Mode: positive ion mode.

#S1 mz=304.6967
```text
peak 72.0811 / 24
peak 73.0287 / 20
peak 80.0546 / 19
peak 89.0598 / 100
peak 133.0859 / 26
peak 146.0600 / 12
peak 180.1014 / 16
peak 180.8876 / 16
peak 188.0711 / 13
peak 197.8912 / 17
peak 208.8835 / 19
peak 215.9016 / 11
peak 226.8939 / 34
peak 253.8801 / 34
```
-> By mass alone: 89.0598 C4H9O2+, 73.0287 C3H5O2+, 72.0811 C4H10N+. Possible markers: 89.0598 (polyethylene glycol unit). No confident formula. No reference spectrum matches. Observed at 1.1 min.

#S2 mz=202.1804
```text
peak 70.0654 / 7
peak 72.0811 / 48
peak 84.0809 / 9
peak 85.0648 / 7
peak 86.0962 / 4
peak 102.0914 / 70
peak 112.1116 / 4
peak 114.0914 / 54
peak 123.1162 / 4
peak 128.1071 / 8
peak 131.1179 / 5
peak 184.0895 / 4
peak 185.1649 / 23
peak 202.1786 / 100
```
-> Ranked ion formulas (unconfirmed): C11H24NO2+, score 0.67. The first would be C11H23NO2 as [M+H]+. Under C11H24NO2+: peaks explained: 128.1071 C7H14NO+, 114.0914 C6H12NO+, 112.1116 C7H14N+, 102.0914 C5H12NO+, 86.0962 C5H12N+, 85.0648 C5H9O+, 84.0809 C5H10N+, 72.0811 C4H10N+, 70.0654 C4H8N+. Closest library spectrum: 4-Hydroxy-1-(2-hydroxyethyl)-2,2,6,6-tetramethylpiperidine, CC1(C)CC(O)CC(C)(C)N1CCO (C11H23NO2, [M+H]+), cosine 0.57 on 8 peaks; too weak to name it. Observed at 0.6 min.

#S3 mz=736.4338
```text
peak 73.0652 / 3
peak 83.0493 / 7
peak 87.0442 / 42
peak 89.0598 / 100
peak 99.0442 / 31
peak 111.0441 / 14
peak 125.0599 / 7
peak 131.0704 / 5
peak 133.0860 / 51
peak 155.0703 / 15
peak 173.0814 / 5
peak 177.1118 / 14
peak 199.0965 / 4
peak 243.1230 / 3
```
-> C32H66NO17+; most likely C32H62O17 as [M+NH4]+. No structure assigned. Confidence 0.86. Observed at 1.3 min.
Candidates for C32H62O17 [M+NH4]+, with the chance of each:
  OCCOCCOCCOCCOCCOCCOCCOC1COC2C(OCCOCCOCCOCCOCCOCCO)COC12 (in silico): 12%
  not listed: 88%
Fragment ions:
  83.0493 C5H7O+
  87.0442 C4H7O2+
  89.0598 C4H9O2+
  99.0442 C5H7O2+
  111.0441 C6H7O2+
  125.0599 C7H9O2+
  131.0704 C6H11O3+
  155.0703 C8H11O3+
  173.0814 C8H13O4+
  177.1118 C8H17O4+

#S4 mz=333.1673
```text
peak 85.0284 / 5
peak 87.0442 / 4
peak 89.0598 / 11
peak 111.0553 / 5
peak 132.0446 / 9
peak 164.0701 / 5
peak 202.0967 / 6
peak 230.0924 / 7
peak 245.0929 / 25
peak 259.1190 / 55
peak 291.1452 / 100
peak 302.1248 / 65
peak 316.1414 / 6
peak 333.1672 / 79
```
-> Tentative composition C15H21N6O3+. Confidence 0.71. Observed at 1.0 min.
Fragment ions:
  85.0284 C4H5O2+
  87.0442 C4H7O2+
  111.0553 C5H7N2O+
  132.0446 C8H6NO+
  164.0701 C9H10NO2+ loss of C6H11N5O
  202.0967 C11H12N3O+ loss of C4H9N3O2
  230.0924 C12H12N3O2+ loss of C3H9N3O
  245.0929 C13H13N2O3+ loss of C2H8N4
  259.1190 C13H15N4O2+ loss of C2H6N2O
  291.1452 C14H19N4O3+ loss of CH2N2
  302.1248 C14H16N5O3+ loss of CH5N
  316.1414 C15H18N5O3+ loss of NH3
  333.1672 precursor

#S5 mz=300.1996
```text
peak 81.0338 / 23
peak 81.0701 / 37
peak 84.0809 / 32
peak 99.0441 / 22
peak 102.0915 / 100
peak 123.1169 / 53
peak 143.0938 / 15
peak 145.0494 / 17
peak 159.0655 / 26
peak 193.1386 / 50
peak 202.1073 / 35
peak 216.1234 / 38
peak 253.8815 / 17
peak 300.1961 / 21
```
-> By mass alone: 102.0915 C5H12NO+, 99.0441 C5H7O2+, 84.0809 C5H10N+, 81.0701 C6H9+, 81.0338 C5H5O+. Possible markers: 84.0809 (lysine or pipecolate immonium). No confident formula. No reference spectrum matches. Observed at 0.7 min.

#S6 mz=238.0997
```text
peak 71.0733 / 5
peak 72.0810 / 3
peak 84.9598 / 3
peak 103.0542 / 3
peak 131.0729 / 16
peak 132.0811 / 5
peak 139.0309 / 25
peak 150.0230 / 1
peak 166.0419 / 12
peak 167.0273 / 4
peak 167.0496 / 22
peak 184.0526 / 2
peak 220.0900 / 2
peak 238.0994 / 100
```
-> [M+H-H2O]+ of C13H18ClNO2; probably Radafaxine, CC1NC(C)(C)COC1(O)c1cccc(Cl)c1 or a near isomer. Likely class: Oxazinanes. Confidence 0.83. Observed at 1.2 min.
Candidates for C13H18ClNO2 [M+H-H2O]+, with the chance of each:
  Radafaxine, CC1NC(C)(C)COC1(O)c1cccc(Cl)c1: 44%
  hydroxybupropion, CC(NC(C)(C)CO)C(=O)c1cccc(Cl)c1: 23%
  not listed: 33%
Fragment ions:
  72.0810 C4H10N+ loss of C9H7ClO
  103.0542 C8H7+ loss of C5H10ClNO
  131.0729 C9H9N+•
  132.0811 C9H10N+ loss of C4H7ClO
  139.0309 C8H8Cl+ loss of C5H9NO
  166.0419 C9H9ClN+ loss of C4H8O
  167.0496 C9H10ClN+•
  184.0526 C9H11ClNO+ loss of C4H6
  238.0994 precursor

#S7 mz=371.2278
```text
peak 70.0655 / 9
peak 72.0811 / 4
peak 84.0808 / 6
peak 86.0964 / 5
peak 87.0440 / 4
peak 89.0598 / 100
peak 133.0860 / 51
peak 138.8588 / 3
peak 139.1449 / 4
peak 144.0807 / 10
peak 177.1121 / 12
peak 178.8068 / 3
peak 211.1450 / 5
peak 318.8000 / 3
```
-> Tentative composition C16H35O9+. This ion alone may not settle the call. Confidence 0.80. Observed at 0.7 min.
Fragment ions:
  89.0598 C4H9O2+
  177.1121 C8H17O4+ loss of C8H18O5

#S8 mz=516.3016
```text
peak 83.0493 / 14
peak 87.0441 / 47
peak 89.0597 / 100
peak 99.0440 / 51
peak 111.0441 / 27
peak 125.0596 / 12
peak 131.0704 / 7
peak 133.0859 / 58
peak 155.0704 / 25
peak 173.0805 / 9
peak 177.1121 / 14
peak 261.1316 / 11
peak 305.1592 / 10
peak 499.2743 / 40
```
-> Tentative composition C22H46NO12+. Confidence 0.69. Observed at 0.7 min.
Candidates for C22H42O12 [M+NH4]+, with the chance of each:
  OCCOCCOCCOCCOC1COC2C(OCCOCCOCCOCCO)COC12: 28%
  O=C(CCCCC(=O)OCCOCCOCCOCCO)OCCOCCOCCOCCO: 6%
  OCCOCCOCCOCCOCCOC1COC2C(OCCOCCOCCO)COC12 (in silico): 3%
  not listed: 63%
Fragment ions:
  83.0493 C5H7O+
  87.0441 C4H7O2+
  89.0597 C4H9O2+
  99.0440 C5H7O2+
  111.0441 C6H7O2+
  125.0596 C7H9O2+
  131.0704 C6H11O3+
  155.0704 C8H11O3+
  173.0805 C8H13O4+
  177.1121 C8H17O4+
  499.2743 C22H43O12+ loss of NH3

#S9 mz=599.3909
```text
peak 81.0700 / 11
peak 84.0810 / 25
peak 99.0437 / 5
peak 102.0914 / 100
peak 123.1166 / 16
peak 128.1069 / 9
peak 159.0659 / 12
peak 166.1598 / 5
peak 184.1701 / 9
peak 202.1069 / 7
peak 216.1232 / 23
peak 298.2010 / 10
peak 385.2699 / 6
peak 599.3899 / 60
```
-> Ranked ion formulas (unconfirmed): C31H55N2O9+, score 0.57. Under C31H55N2O9+: fragments: 385.2699 C20H37N2O5+, 298.2010 C16H28NO4+, 216.1232 C10H18NO4+, 202.1069 C9H16NO4+, 184.1701 C11H22NO+, 166.1598 C11H20N+, 159.0659 C7H11O4+, 128.1069 C7H14NO+, 102.0914 C5H12NO+, 99.0437 C5H7O2+, 84.0810 C5H10N+, 81.0700 C6H9+. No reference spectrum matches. Observed at 0.7 min.

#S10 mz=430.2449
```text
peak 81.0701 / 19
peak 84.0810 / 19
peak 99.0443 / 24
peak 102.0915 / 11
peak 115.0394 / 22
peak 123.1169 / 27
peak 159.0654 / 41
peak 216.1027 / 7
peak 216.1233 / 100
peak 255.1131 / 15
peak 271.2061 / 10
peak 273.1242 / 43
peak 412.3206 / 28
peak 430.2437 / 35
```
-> Tentatively COC(=O)CCC(=O)OCCN1C(C)(C)CC(OC(=O)CCC(=O)OC)CC1(C)C (C21H35NO8, [M+H]+). This scan alone may not settle the call. Confidence 0.66. Observed at 1.4 min.
Candidates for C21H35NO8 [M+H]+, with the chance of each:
  COC(=O)CCC(=O)OCCN1C(C)(C)CC(OC(=O)CCC(=O)OC)CC1(C)C: 66%
  not listed: 34%
Fragment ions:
  81.0701 C6H9+
  84.0810 C5H10N+
  99.0443 C5H7O2+
  102.0915 C5H12NO+
  115.0394 C5H7O3+
  159.0654 C7H11O4+
  216.1027 C13H14NO2+
  216.1233 C10H18NO4+
  271.2061 C19H27O+ loss of C2H9NO7
  430.2437 precursor

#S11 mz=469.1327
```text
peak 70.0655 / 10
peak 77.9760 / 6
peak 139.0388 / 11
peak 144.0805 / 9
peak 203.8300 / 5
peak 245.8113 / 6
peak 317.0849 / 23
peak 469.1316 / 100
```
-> By mass alone: 144.0805 C10H10N+, 139.0388 C7H7O3+, 70.0655 C4H8N+. Possible markers: 70.0655 (proline immonium). No confident formula. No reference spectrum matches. Observed at 0.8 min.

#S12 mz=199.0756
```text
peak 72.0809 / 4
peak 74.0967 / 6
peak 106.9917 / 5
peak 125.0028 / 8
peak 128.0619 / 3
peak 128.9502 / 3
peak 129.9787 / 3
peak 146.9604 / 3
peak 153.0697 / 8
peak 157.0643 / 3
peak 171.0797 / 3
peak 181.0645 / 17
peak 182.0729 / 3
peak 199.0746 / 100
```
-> Tentative composition C13H11O2+. Observed at 0.9 min.

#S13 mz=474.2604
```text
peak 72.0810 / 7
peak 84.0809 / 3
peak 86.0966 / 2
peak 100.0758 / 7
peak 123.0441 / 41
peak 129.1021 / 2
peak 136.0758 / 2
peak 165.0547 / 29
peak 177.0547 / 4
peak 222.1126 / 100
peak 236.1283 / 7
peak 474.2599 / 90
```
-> Likely Di-dihydrocaffeoyl spermidine, O=C(CCc1ccc(O)c(O)c1)NCCCCNCCCNC(=O)CCc1ccc(O)c(O)c1 (C25H35N3O6, [M+H]+). Confidence 0.82. Observed at 0.6 min.
Candidates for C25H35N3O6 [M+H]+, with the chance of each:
  Di-dihydrocaffeoyl spermidine, O=C(CCc1ccc(O)c(O)c1)NCCCCNCCCNC(=O)CCc1ccc(O)c(O)c1: 82%
  NCCCCN(CCCNC(=O)CCc1ccc(O)c(O)c1)C(=O)CCc1ccc(O)c(O)c1: 6%
  NCCCNCCCCN(C(=O)CCc1ccc(O)c(O)c1)C(=O)CCc1ccc(O)c(O)c1: 3%
  NCCCN(CCCCNC(=O)CCc1ccc(O)c(O)c1)C(=O)CCc1ccc(O)c(O)c1: 3%
  not listed: 6%
Fragment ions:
  72.0810 C4H10N+
  100.0758 C5H10NO+
  123.0441 C7H7O2+ from *Cc1ccc(O)c(O)c1
  165.0547 C9H9O3+ from *C(=O)CCc1ccc(O)c(O)c1
  222.1126 C12H16NO3+ from *CCCNC(=O)CCc1ccc(O)c(O)c1
  236.1283 C13H18NO3+ from *CCCCNC(=O)CCc1ccc(O)c(O)c1
  474.2599 precursor

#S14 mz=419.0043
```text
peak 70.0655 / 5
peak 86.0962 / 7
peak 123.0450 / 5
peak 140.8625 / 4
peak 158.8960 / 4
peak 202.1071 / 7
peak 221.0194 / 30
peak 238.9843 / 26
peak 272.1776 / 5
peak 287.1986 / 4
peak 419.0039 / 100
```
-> By mass alone: 86.0962 C5H12N+, 70.0655 C4H8N+. Possible markers: 86.0962 (leucine or isoleucine immonium), 70.0655 (proline immonium). No confident formula. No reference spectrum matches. Observed at 0.8 min.

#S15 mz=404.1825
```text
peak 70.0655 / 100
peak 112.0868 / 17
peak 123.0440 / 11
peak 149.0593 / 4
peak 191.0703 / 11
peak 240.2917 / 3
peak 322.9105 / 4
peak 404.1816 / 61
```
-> By mass alone: 123.0440 C7H7O2+, 112.0868 C5H10N3+, 70.0655 C4H8N+. Possible markers: 70.0655 (proline immonium). Ranked ion formulas (unconfirmed): C20H26N3O6+, score 0.37. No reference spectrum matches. Observed at 1.0 min.

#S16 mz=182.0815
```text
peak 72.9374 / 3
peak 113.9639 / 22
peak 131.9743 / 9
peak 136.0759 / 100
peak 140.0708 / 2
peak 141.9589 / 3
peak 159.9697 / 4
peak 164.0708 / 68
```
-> C9H12NO3+; most likely C9H11NO3 as [M+H]+. No structure assigned. Confidence 0.89. Observed at 1.3 min.
Fragment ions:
  136.0759 C8H10NO+ loss of CH2O2
  164.0708 C9H10NO2+ loss of H2O

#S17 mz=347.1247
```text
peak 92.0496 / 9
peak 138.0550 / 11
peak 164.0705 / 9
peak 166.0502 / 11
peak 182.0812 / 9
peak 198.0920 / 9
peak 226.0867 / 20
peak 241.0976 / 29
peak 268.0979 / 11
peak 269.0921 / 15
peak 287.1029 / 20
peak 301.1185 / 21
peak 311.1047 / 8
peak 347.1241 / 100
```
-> C17H19N2O6+; most likely C17H18N2O6 as [M+H]+. No structure assigned. Confidence 0.79. Observed at 0.8 min.
Fragment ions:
  92.0496 C6H6N+
  138.0550 C7H8NO2+
  164.0705 C9H10NO2+ loss of C8H9NO4
  166.0502 C8H8NO3+ loss of C9H11NO3
  182.0812 C9H12NO3+ loss of C8H7NO3
  198.0920 C13H12NO+ loss of C4H7NO5
  226.0867 C14H12NO2+ loss of C3H7NO4
  241.0976 C14H13N2O2+ loss of C3H6O4
  268.0979 C16H14NO3+ loss of CH5NO3
  269.0921 C15H13N2O3+ loss of C2H6O3
  287.1029 C15H15N2O4+ loss of C2H4O2
  301.1185 C16H17N2O4+ loss of CH2O2
  347.1241 precursor

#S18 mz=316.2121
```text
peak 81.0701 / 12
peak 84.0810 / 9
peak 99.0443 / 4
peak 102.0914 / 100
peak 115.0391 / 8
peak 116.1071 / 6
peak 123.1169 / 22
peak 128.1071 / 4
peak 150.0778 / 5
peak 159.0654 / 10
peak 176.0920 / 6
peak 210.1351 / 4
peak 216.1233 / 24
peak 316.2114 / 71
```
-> Tentatively COC(=O)CCC(=O)OCCN1C(C)(C)CC(O)CC1(C)C or a related isomer (C16H29NO5, [M+H]+). Confidence 0.52. Observed at 0.6 min.
Candidates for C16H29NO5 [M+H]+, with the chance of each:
  COC(=O)CCC(=O)OCCN1C(C)(C)CC(O)CC1(C)C: 32%
  C=C(CC(=O)OC)OOCCN1C(C)(C)CC(O)CC1(C)C: 6%
  COC(=O)CCC(=O)OCCN1C(C)(C)CCC(O)C1(C)C: 5%
  COC(=O)CCC(=O)OC1CC(C)(C)N(CCO)C(C)(C)C1 (in silico): 3%
  not listed: 54%
Fragment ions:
  81.0701 C6H9+
  84.0810 C5H10N+
  99.0443 C5H7O2+
  102.0914 C5H12NO+
  115.0391 C5H7O3+
  116.1071 C6H14NO+
  128.1071 C7H14NO+ loss of C9H16O4
  159.0654 C7H11O4+ loss of C9H19NO
  176.0920 C7H14NO4+ loss of C9H16O
  216.1233 C10H18NO4+ loss of C6H12O
  316.2114 precursor

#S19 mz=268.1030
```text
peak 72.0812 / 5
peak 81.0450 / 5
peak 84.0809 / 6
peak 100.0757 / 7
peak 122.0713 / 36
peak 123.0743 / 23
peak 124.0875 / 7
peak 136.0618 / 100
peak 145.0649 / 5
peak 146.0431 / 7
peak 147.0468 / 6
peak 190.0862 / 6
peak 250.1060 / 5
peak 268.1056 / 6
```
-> Tentatively Adenosine, Nc1ncnc2c1ncn2C1OC(CO)C(O)C1O or a related isomer (C10H13N5O4, [M+H]+). Confidence 0.56. Observed at 0.6 min.
Candidates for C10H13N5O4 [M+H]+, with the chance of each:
  Adenosine, Nc1ncnc2c1ncn2C1OC(CO)C(O)C1O: 26%
  not listed: 74%
Fragment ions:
  72.0812 C4H10N+ loss of C6H4N4O4
  81.0450 C4H5N2+ loss of C6H9N3O4
  84.0809 C5H10N+ loss of C5H4N4O4
  100.0757 C5H10NO+ loss of C5H4N4O3
  122.0713 C6H8N3+ loss of C4H6N2O4
  124.0875 C6H10N3+ loss of C4H4N2O4
  136.0618 C5H6N5+ loss of C5H8O4
  268.1056 precursor

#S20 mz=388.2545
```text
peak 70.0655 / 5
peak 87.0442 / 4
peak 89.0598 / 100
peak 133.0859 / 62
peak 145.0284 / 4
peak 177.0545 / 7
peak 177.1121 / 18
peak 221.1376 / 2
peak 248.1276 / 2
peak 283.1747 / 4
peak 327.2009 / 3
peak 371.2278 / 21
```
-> Likely Octaethylene glycol, OCCOCCOCCOCCOCCOCCOCCOCCO (C16H34O9, [M+NH4]+). Likely class: Organooxygen compounds. Confidence 0.90. Observed at 0.7 min.
Candidates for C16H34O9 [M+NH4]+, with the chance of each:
  Octaethylene glycol, OCCOCCOCCOCCOCCOCCOCCOCCO: 90%
  not listed: 10%
Fragment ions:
  87.0442 C4H7O2+
  89.0598 C4H9O2+ from *CCOCCO
  177.0545 C10H9O3+
  177.1121 C8H17O4+ from *CCOCCOCCOCCO
  371.2278 C16H35O9+ loss of NH3

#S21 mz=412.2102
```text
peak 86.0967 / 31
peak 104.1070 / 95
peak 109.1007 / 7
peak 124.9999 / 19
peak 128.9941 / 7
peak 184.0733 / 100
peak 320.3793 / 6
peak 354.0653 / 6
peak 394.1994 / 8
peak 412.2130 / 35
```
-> Tentatively the lipid LPC 9:1;O (C17H34NO8P, [M+H]+). Confidence 0.75. Observed at 0.9 min.
Fragment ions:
  86.0967 C5H12N+
  104.1070 C5H14NO+
  109.1007 C8H13+
  124.9999 C2H6O4P+
  128.9941 CH6O5P+
  184.0733 C5H15NO4P+
  394.1994 C17H33NO7P+ loss of H2O
  412.2130 precursor

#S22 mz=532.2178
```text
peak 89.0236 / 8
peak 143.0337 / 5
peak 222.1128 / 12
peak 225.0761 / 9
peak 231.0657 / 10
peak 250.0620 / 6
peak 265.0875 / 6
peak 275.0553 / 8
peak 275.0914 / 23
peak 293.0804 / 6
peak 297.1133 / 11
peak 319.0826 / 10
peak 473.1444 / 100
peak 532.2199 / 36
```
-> Mass differences fit C3H9N to 473.1444. By mass alone: 143.0337 C6H7O4+, 89.0236 C3H5O3+. No confident formula. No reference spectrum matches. Observed at 0.8 min.

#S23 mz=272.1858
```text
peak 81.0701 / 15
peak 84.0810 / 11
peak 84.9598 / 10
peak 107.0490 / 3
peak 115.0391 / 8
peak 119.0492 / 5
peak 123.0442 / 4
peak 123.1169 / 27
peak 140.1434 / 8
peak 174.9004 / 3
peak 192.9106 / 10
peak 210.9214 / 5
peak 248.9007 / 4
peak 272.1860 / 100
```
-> C14H26NO4+; most likely C14H25NO4 as [M+H]+. No structure assigned. Confidence 0.81. Observed at 0.7 min.
Candidates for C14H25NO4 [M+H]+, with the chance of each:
  CC1(C)CC(OC(=O)CCCC(=O)O)CC(C)(C)N1: 30%
  COC(=O)CCC(=O)OC1CC(C)(C)NC(C)(C)C1: 22%
  CC(CC(=O)OC1CC(C)(C)NC(C)(C)C1)C(=O)O: 6%
  not listed: 42%
Fragment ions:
  81.0701 C6H9+ loss of C8H17NO4
  84.0810 C5H10N+ loss of C9H16O4
  107.0490 C7H7O+ loss of C7H19NO3
  115.0391 C5H7O3+ loss of C9H19NO
  119.0492 C8H7O+ loss of C6H19NO3
  123.0442 C7H7O2+ loss of C7H19NO2
  140.1434 C9H18N+ loss of C5H8O4
  272.1860 precursor

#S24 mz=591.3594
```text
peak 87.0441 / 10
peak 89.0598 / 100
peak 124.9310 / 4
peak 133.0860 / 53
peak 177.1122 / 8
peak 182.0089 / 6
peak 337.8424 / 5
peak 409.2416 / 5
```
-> Tentatively HO-PEG13-OH, OCCOCCOCCOCCOCCOCCOCCOCCOCCOCCOCCOCCOCCO (C26H54O14, [M+H]+). Confidence 0.60. Observed at 1.0 min.
Candidates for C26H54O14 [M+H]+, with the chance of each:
  HO-PEG13-OH, OCCOCCOCCOCCOCCOCCOCCOCCOCCOCCOCCOCCOCCO: 60%
  not listed: 40%
Fragment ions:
  87.0441 C4H7O2+
  89.0598 C4H9O2+
  177.1122 C8H17O4+

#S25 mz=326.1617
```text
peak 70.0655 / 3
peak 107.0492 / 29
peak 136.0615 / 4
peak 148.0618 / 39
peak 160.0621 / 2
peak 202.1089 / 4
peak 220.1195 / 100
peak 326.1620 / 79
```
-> Tentative composition C17H20N5O2+. Confidence 0.67. Observed at 0.6 min.
Candidates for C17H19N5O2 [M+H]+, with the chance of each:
  4-[[[9-(oxan-2-yl)purin-6-yl]amino]methyl]phenol, Oc1ccc(CNc2ncnc3c2ncn3C2CCCCO2)cc1: 43%
  2-[[[9-(oxan-2-yl)purin-6-yl]amino]methyl]phenol, Oc1ccccc1CNc1ncnc2c1ncn2C1CCCCO1: 3%
  not listed: 54%
Fragment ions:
  107.0492 C7H7O+
  136.0615 C5H6N5+ loss of C12H14O2
  148.0618 C6H6N5+ loss of C11H14O2
  220.1195 C10H14N5O+ loss of C7H6O
  326.1620 precursor

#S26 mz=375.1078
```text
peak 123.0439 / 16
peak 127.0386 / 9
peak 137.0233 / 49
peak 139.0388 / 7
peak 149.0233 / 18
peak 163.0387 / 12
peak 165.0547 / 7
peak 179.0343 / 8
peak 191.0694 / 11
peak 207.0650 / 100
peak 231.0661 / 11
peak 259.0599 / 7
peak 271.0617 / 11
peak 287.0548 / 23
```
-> C19H19O8+; most likely C19H18O8 as [M+H]+. No structure assigned. Confidence 0.88. Observed at 1.0 min.
Fragment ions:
  123.0439 C7H7O2+
  127.0386 C6H7O3+
  137.0233 C7H5O3+
  139.0388 C7H7O3+
  149.0233 C8H5O3+
  163.0387 C9H7O3+
  165.0547 C9H9O3+
  179.0343 C9H7O4+ loss of C10H12O4
  191.0694 C11H11O3+ loss of C8H8O5
  207.0650 C11H11O4+ loss of C8H8O4
  231.0661 C13H11O4+ loss of C6H8O4
  259.0599 C14H11O5+ loss of C5H8O3
  287.0548 C15H11O6+ loss of C4H8O2

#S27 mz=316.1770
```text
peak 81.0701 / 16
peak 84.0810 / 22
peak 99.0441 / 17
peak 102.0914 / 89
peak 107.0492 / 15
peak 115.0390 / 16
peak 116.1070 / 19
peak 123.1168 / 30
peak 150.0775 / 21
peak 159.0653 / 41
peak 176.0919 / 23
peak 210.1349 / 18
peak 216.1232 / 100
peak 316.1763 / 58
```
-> By mass alone: 159.0653 C7H11O4+, 150.0775 C6H8N5+, 116.1070 C6H14NO+, 115.0390 C5H7O3+, 107.0492 C7H7O+, 102.0914 C5H12NO+, 99.0441 C5H7O2+, 84.0810 C5H10N+, 81.0701 C6H9+. Possible markers: 84.0810 (lysine or pipecolate immonium). No confident formula. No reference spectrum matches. Observed at 0.6 min.

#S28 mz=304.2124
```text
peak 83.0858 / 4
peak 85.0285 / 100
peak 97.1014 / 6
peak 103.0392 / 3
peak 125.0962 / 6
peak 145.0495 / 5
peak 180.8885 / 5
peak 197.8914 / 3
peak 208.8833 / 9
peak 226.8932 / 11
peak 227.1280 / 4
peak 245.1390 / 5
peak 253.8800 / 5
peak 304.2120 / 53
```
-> Tentative composition C15H30NO5+. Confidence 0.86. Observed at 1.2 min.
Fragment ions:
  85.0285 C4H5O2+
  97.1014 C7H13+
  125.0962 C8H13O+ loss of C7H17NO4
  145.0495 C6H9O4+ loss of C9H21NO
  227.1280 C12H19O4+ loss of C3H11NO
  245.1390 C12H21O5+ loss of C3H9N
  304.2120 precursor

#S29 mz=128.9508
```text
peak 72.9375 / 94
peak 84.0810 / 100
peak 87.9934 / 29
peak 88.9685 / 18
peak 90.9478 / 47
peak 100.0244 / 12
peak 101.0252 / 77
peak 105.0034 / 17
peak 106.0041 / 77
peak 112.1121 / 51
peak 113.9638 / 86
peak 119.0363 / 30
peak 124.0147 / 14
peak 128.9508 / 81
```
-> Reads as inorganic or metal-containing ion. This scan alone may not settle the call. Confidence 0.78. Observed at 0.6 min.

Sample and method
The study covers: Homo sapiens, Solanum lycopersicum
MS platform: Q Exactive
Study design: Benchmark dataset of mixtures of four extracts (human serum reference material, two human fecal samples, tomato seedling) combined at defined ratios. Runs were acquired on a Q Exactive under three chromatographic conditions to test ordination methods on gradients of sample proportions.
Run details: group: mixture percent fecal 1_fecal 2_tomato_serum: 40_20_20_20; material: mixture of extracts; method: C18-RTshift chromatography, positive mode, Q Exactive; extract: 70/30 methanol/water, SPE
Data set: Gradient benchmark dataset for ordination methods (q-Orbitrap data only)
Repository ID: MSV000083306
